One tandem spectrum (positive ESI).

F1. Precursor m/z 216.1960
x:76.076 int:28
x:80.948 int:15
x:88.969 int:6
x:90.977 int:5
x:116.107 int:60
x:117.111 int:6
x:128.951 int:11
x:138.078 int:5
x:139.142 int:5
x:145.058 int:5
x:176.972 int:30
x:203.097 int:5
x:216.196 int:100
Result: Likely formula C12H25NO2 ([M+H]+, ion C12H26NO2+). RT 28 s.
Peak assignments: 76.076 C3H10NO+; 116.107 C6H14NO+; 216.196 C12H26NO2+ precursor
Chance of each structure for C12H25NO2 [M+H]+: 1-(2-hydroxypropyl)-2,2,6,6-tetramethylpiperidin-4-ol, CC(O)CN1C(C)(C)CC(O)CC1(C)C 31%; 1-(3-hydroxypropyl)-2,2,6,6-tetramethylpiperidin-4-ol, CC1(C)CC(O)CC(C)(C)N1CCCO (in silico) 4%; none of these 65%

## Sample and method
MS platform: Q Exactive
Study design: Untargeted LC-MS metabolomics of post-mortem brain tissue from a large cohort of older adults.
Run type: blank
Project: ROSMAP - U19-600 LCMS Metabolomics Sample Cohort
